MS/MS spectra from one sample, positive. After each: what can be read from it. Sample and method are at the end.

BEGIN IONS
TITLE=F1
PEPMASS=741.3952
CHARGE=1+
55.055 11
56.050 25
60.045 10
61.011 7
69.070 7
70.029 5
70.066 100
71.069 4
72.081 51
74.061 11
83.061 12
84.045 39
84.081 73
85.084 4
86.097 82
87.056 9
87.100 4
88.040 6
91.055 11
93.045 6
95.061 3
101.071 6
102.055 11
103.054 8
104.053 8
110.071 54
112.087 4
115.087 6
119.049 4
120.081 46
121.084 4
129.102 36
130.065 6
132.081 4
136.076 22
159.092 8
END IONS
Low-mass fragments fit 159.092 C10H11N2+, 130.065 C9H8N+, 120.081 C8H10N+, 115.087 C5H11N2O+, 110.071 C5H8N3+, 103.054 C8H7+, 102.055 C4H8NO2+, 101.071 C4H9N2O+, 93.045 C5H5N2+, 91.055 C7H7+, 88.040 C3H6NO2+, 87.056 C3H7N2O+, 86.097 C5H12N+, 84.081 C5H10N+, 84.045 C4H6NO+, 83.061 C4H7N2+, 74.061 C3H8NO+, 72.081 C4H10N+, 70.066 C4H8N+, 69.070 C5H9+, 60.045 C2H6NO+, 56.050 C3H6N+, 55.055 C4H7+. Possible markers: 120.081 (phenylalanine immonium), 110.071 (histidine immonium), 86.097 (leucine or isoleucine immonium). tR 150 s.

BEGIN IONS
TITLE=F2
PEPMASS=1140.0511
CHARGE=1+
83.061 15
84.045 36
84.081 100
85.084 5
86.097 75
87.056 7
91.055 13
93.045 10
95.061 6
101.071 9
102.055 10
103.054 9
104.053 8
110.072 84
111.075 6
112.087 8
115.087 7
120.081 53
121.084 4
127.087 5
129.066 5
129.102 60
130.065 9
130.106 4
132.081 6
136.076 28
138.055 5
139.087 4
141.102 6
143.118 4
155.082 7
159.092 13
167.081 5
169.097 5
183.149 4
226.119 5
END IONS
Low-mass fragments fit 159.092 C10H11N2+, 132.081 C9H10N+, 130.065 C9H8N+, 129.066 C5H9N2O2+, 120.081 C8H10N+, 115.087 C5H11N2O+, 112.087 C5H10N3+, 110.072 C5H8N3+, 103.054 C8H7+, 102.055 C4H8NO2+, 101.071 C4H9N2O+, 95.061 C5H7N2+, 93.045 C5H5N2+, 91.055 C7H7+, 87.056 C3H7N2O+, 86.097 C5H12N+, 84.081 C5H10N+, 84.045 C4H6NO+, 83.061 C4H7N2+. Possible markers: 120.081 (phenylalanine immonium), 110.072 (histidine immonium), 86.097 (leucine or isoleucine immonium). tR 151 s.

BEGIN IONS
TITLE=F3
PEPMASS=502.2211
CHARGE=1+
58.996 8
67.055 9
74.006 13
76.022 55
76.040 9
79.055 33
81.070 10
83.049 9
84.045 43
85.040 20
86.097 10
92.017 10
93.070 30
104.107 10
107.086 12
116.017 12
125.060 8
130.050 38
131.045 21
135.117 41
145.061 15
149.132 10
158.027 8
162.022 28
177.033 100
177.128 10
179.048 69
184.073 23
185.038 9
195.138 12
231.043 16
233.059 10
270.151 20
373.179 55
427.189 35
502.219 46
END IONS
Likely formula C22H35N3O8S ([M+H]+, ion C22H36N3O8S+). Likely class: Carboxylic acids and derivatives. tR 151 s.
Peak assignments: 58.996 C2H3S+; 67.055 C5H7+; 74.006 C2H4NS+; 76.022 C2H6NS+; 76.040 C2H6NO2+; 79.055 C6H7+; 81.070 C6H9+; 83.049 C5H7O+; 84.045 C4H6NO+; 85.040 C3H5N2O+; 86.097 C5H12N+; 92.017 C2H6NOS+; 93.070 C7H9+; 104.107 C5H14NO+; 107.086 C8H11+; 116.017 C4H6NOS+; 125.060 C7H9O2+; 130.050 C5H8NO3+; 131.045 C4H7N2O3+; 135.117 C10H15+; 145.061 C5H9N2O3+; 149.132 C11H17+; 158.027 C6H8NO2S+; 162.022 C5H8NO3S+; 177.033 C5H9N2O3S+; 177.128 C12H17O+; 179.048 C5H11N2O3S+; 184.073 C9H12O4+•; 185.038 C7H9N2O2S+; 195.138 C12H19O2+; 270.151 C14H24NO2S+; 373.179 C17H29N2O5S+; 427.189 C20H31N2O6S+ (C2H5NO2 lost); 502.219 precursor
Ranked candidates for C22H35N3O8S [M+H]+: 6% CCCCCC=CCC1OC(=O)CC1SCC(NC(=O)CCC(N)C(=O)O)C(=O)NCC(=O)O (in silico); 5% CCCCCC=CC=CC(CC(=O)O)SCC(NC(=O)CCC(N)C(=O)O)C(=O)NCC(=O)O (in silico); 89% not listed

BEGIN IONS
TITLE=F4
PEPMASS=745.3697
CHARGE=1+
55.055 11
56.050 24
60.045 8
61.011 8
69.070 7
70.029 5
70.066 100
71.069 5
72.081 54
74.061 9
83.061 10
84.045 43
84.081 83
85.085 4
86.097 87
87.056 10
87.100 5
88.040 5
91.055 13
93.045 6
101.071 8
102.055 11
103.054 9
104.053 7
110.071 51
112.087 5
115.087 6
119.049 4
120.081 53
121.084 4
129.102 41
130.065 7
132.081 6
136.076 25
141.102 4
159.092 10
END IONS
Low-mass fragments fit 159.092 C10H11N2+, 132.081 C9H10N+, 130.065 C9H8N+, 120.081 C8H10N+, 115.087 C5H11N2O+, 112.087 C5H10N3+, 110.071 C5H8N3+, 103.054 C8H7+, 102.055 C4H8NO2+, 101.071 C4H9N2O+, 93.045 C5H5N2+, 91.055 C7H7+, 88.040 C3H6NO2+, 87.056 C3H7N2O+, 86.097 C5H12N+, 84.081 C5H10N+, 84.045 C4H6NO+, 83.061 C4H7N2+, 74.061 C3H8NO+, 72.081 C4H10N+, 70.066 C4H8N+, 69.070 C5H9+, 60.045 C2H6NO+, 56.050 C3H6N+, 55.055 C4H7+. Possible markers: 120.081 (phenylalanine immonium), 110.071 (histidine immonium), 86.097 (leucine or isoleucine immonium). Formula candidates: C30H57N4O17+ (97% of fragment height). tR 151 s.

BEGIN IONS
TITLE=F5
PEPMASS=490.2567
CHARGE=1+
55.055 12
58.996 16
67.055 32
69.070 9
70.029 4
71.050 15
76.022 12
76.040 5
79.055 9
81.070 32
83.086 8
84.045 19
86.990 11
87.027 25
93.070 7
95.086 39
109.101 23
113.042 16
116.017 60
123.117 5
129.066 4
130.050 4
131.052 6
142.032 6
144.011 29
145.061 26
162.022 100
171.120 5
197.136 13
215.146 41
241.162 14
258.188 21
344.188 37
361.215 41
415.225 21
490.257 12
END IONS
Neutral losses: C2H5NO2 to 415.225, C5H7NO3 to 361.215. Low-mass fragments fit 145.061 C5H9N2O3+, 109.101 C8H13+, 95.086 C7H11+, 93.070 C7H9+, 84.045 C4H6NO+, 83.086 C6H11+, 81.070 C6H9+, 79.055 C6H7+, 71.050 C4H7O+, 69.070 C5H9+, 67.055 C5H7+, 55.055 C4H7+. Possible markers: 84.045 (glutamate or glutamine fragment). Formula candidates: C22H40N3O7S+ (100% of fragment height). tR 152 s.

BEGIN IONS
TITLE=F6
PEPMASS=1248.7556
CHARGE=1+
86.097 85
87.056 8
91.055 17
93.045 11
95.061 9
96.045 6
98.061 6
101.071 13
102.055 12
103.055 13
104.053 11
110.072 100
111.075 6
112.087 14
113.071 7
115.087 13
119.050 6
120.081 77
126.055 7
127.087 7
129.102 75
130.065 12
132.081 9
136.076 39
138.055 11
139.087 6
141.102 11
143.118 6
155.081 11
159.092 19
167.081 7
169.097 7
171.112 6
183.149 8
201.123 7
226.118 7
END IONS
Low-mass fragments fit 159.092 C10H11N2+, 136.076 C8H10NO+, 132.081 C9H10N+, 130.065 C9H8N+, 120.081 C8H10N+, 115.087 C5H11N2O+, 113.071 C5H9N2O+, 112.087 C5H10N3+, 110.072 C5H8N3+, 103.055 C8H7+, 102.055 C4H8NO2+, 101.071 C4H9N2O+, 98.061 C5H8NO+, 96.045 C5H6NO+, 95.061 C5H7N2+, 93.045 C5H5N2+, 91.055 C7H7+, 87.056 C3H7N2O+, 86.097 C5H12N+. Possible markers: 159.092 (tryptophan immonium), 136.076 (tyrosine immonium), 120.081 (phenylalanine immonium). tR 153 s.

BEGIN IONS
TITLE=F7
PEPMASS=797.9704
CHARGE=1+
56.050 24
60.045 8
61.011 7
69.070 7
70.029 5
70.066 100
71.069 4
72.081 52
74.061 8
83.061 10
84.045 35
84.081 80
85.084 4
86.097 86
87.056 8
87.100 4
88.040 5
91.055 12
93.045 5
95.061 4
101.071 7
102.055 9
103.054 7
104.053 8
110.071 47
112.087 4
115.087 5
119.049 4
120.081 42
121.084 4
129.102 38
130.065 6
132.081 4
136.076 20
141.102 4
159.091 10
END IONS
Low-mass fragments fit 159.091 C10H11N2+, 130.065 C9H8N+, 120.081 C8H10N+, 115.087 C5H11N2O+, 110.071 C5H8N3+, 103.054 C8H7+, 102.055 C4H8NO2+, 101.071 C4H9N2O+, 93.045 C5H5N2+, 91.055 C7H7+, 87.056 C3H7N2O+, 86.097 C5H12N+, 84.081 C5H10N+, 84.045 C4H6NO+, 83.061 C4H7N2+, 74.061 C3H8NO+, 72.081 C4H10N+, 70.066 C4H8N+, 69.070 C5H9+, 60.045 C2H6NO+, 56.050 C3H6N+. Possible markers: 120.081 (phenylalanine immonium), 110.071 (histidine immonium), 86.097 (leucine or isoleucine immonium). tR 153 s.

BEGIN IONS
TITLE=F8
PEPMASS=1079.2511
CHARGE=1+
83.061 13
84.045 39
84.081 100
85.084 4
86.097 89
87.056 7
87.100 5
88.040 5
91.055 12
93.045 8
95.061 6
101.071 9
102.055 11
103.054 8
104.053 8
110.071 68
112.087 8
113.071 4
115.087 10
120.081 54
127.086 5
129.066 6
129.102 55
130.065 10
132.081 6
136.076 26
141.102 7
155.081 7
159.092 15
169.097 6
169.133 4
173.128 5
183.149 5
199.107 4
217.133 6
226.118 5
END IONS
Low-mass fragments fit 159.092 C10H11N2+, 132.081 C9H10N+, 130.065 C9H8N+, 129.066 C5H9N2O2+, 120.081 C8H10N+, 115.087 C5H11N2O+, 112.087 C5H10N3+, 110.071 C5H8N3+, 103.054 C8H7+, 102.055 C4H8NO2+, 101.071 C4H9N2O+, 95.061 C5H7N2+, 93.045 C5H5N2+, 91.055 C7H7+, 87.056 C3H7N2O+, 86.097 C5H12N+, 84.081 C5H10N+, 84.045 C4H6NO+, 83.061 C4H7N2+. Possible markers: 159.092 (tryptophan immonium), 120.081 (phenylalanine immonium), 110.071 (histidine immonium). tR 153 s.

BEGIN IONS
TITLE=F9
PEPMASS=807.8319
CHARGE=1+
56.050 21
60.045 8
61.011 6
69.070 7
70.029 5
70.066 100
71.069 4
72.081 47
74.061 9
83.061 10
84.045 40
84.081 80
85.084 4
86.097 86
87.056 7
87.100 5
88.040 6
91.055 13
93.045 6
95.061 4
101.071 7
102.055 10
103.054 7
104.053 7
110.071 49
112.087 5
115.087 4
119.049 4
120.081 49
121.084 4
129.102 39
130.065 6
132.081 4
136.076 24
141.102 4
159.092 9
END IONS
Low-mass fragments fit 159.092 C10H11N2+, 130.065 C9H8N+, 120.081 C8H10N+, 110.071 C5H8N3+, 103.054 C8H7+, 102.055 C4H8NO2+, 101.071 C4H9N2O+, 93.045 C5H5N2+, 91.055 C7H7+, 88.040 C3H6NO2+, 87.056 C3H7N2O+, 86.097 C5H12N+, 84.081 C5H10N+, 84.045 C4H6NO+, 83.061 C4H7N2+, 74.061 C3H8NO+, 72.081 C4H10N+, 70.066 C4H8N+, 69.070 C5H9+, 60.045 C2H6NO+, 56.050 C3H6N+. Possible markers: 120.081 (phenylalanine immonium), 110.071 (histidine immonium), 84.081 (lysine or pipecolate immonium). tR 154 s.

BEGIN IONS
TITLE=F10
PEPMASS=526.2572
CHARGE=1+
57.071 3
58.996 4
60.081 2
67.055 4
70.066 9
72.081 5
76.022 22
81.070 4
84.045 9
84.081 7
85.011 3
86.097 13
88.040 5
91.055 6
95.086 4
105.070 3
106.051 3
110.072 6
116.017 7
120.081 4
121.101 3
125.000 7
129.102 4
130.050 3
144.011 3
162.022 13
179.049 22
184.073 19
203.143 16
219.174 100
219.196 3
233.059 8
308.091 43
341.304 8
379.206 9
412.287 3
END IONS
Low-mass fragments fit 110.072 C5H8N3+, 91.055 C7H7+, 88.040 C3H6NO2+, 86.097 C5H12N+, 84.081 C5H10N+, 84.045 C4H6NO+, 70.066 C4H8N+. Formula candidates: C25H40N3O7S+ (96% of fragment height). tR 155 s.

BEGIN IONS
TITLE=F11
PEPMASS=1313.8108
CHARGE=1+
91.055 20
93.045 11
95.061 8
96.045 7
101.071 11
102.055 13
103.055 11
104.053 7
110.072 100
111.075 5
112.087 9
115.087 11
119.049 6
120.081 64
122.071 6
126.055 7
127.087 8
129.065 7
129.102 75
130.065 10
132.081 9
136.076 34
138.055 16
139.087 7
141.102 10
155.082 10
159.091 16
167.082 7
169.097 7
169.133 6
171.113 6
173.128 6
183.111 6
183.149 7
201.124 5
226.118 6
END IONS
Low-mass fragments fit 159.091 C10H11N2+, 136.076 C8H10NO+, 132.081 C9H10N+, 130.065 C9H8N+, 129.065 C5H9N2O2+, 122.071 C6H8N3+, 120.081 C8H10N+, 115.087 C5H11N2O+, 112.087 C5H10N3+, 110.072 C5H8N3+, 103.055 C8H7+, 102.055 C4H8NO2+, 101.071 C4H9N2O+, 96.045 C5H6NO+, 95.061 C5H7N2+, 93.045 C5H5N2+, 91.055 C7H7+. Possible markers: 159.091 (tryptophan immonium), 136.076 (tyrosine immonium), 120.081 (phenylalanine immonium). tR 157 s.

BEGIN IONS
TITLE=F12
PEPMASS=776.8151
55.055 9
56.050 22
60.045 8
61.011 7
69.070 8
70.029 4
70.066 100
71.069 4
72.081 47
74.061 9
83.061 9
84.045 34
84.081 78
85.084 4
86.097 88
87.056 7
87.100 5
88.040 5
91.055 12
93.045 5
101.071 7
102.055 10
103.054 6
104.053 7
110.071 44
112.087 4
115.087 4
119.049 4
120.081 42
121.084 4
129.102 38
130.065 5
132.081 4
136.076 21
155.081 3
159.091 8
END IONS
Low-mass fragments fit 159.091 C10H11N2+, 130.065 C9H8N+, 120.081 C8H10N+, 110.071 C5H8N3+, 103.054 C8H7+, 102.055 C4H8NO2+, 101.071 C4H9N2O+, 93.045 C5H5N2+, 91.055 C7H7+, 88.040 C3H6NO2+, 87.056 C3H7N2O+, 86.097 C5H12N+, 84.081 C5H10N+, 84.045 C4H6NO+, 83.061 C4H7N2+, 74.061 C3H8NO+, 72.081 C4H10N+, 70.066 C4H8N+, 69.070 C5H9+, 60.045 C2H6NO+, 56.050 C3H6N+, 55.055 C4H7+. Possible markers: 120.081 (phenylalanine immonium), 110.071 (histidine immonium), 86.097 (leucine or isoleucine immonium). tR 157 s.

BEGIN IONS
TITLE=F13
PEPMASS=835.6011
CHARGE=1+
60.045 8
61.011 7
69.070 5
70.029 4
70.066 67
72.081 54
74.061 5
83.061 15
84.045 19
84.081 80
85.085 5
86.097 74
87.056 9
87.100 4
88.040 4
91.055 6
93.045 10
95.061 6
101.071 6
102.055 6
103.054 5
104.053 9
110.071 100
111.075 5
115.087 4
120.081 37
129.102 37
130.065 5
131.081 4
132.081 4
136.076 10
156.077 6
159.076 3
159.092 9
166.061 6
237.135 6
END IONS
Low-mass fragments fit 159.092 C10H11N2+, 156.077 C6H10N3O2+, 120.081 C8H10N+, 110.071 C5H8N3+, 103.054 C8H7+, 102.055 C4H8NO2+, 101.071 C4H9N2O+, 95.061 C5H7N2+, 93.045 C5H5N2+, 91.055 C7H7+, 87.056 C3H7N2O+, 86.097 C5H12N+, 84.081 C5H10N+, 84.045 C4H6NO+, 83.061 C4H7N2+, 72.081 C4H10N+, 70.066 C4H8N+, 69.070 C5H9+, 60.045 C2H6NO+. Possible markers: 120.081 (phenylalanine immonium), 110.071 (histidine immonium), 86.097 (leucine or isoleucine immonium). tR 157 s.

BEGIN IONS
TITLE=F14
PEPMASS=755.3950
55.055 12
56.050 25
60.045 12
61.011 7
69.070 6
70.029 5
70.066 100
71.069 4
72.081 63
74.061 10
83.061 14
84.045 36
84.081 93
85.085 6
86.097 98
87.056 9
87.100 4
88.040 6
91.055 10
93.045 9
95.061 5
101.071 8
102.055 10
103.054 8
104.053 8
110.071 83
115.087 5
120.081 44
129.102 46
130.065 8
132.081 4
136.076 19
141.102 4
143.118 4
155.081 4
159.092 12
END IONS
Low-mass fragments fit 159.092 C10H11N2+, 130.065 C9H8N+, 120.081 C8H10N+, 110.071 C5H8N3+, 103.054 C8H7+, 102.055 C4H8NO2+, 101.071 C4H9N2O+, 93.045 C5H5N2+, 91.055 C7H7+, 88.040 C3H6NO2+, 87.056 C3H7N2O+, 86.097 C5H12N+, 84.081 C5H10N+, 84.045 C4H6NO+, 83.061 C4H7N2+, 74.061 C3H8NO+, 72.081 C4H10N+, 70.066 C4H8N+, 69.070 C5H9+, 60.045 C2H6NO+, 56.050 C3H6N+, 55.055 C4H7+. Possible markers: 120.081 (phenylalanine immonium), 110.071 (histidine immonium), 86.097 (leucine or isoleucine immonium). tR 158 s.

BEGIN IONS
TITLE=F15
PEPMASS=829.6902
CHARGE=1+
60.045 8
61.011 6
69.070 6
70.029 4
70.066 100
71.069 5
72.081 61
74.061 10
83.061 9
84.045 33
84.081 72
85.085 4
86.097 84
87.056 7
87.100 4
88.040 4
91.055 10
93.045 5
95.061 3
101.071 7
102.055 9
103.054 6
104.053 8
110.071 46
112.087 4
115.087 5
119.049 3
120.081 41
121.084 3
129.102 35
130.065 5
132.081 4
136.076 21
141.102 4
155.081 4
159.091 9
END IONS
Low-mass fragments fit 159.091 C10H11N2+, 130.065 C9H8N+, 120.081 C8H10N+, 110.071 C5H8N3+, 103.054 C8H7+, 102.055 C4H8NO2+, 101.071 C4H9N2O+, 93.045 C5H5N2+, 91.055 C7H7+, 87.056 C3H7N2O+, 86.097 C5H12N+, 84.081 C5H10N+, 84.045 C4H6NO+, 83.061 C4H7N2+, 74.061 C3H8NO+, 72.081 C4H10N+, 70.066 C4H8N+, 69.070 C5H9+, 60.045 C2H6NO+. Possible markers: 120.081 (phenylalanine immonium), 110.071 (histidine immonium), 86.097 (leucine or isoleucine immonium). tR 159 s.

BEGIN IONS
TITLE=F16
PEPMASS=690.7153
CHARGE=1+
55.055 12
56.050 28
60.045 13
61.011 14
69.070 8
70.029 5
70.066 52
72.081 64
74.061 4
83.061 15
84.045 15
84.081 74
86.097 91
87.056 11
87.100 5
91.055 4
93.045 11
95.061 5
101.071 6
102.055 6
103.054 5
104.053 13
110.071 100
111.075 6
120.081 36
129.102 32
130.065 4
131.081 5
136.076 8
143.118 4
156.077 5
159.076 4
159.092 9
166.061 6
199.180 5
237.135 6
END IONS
Low-mass fragments fit 159.092 C10H11N2+, 156.077 C6H10N3O2+, 131.081 C5H11N2O2+, 120.081 C8H10N+, 110.071 C5H8N3+, 102.055 C4H8NO2+, 101.071 C4H9N2O+, 93.045 C5H5N2+, 87.056 C3H7N2O+, 86.097 C5H12N+, 84.081 C5H10N+, 84.045 C4H6NO+, 83.061 C4H7N2+, 72.081 C4H10N+, 70.066 C4H8N+, 70.029 C3H4NO+, 69.070 C5H9+, 60.045 C2H6NO+, 56.050 C3H6N+, 55.055 C4H7+. Possible markers: 120.081 (phenylalanine immonium), 110.071 (histidine immonium), 86.097 (leucine or isoleucine immonium). tR 159 s.

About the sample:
Sample origin: Golden Syrian hamster
MS platform: Q Exactive Plus
Study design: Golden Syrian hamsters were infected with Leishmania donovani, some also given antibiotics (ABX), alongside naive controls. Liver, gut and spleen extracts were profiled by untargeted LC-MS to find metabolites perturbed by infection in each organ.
Health: infected with Leishmania donovani
Material: liver
Treatment: no antibiotics
Method: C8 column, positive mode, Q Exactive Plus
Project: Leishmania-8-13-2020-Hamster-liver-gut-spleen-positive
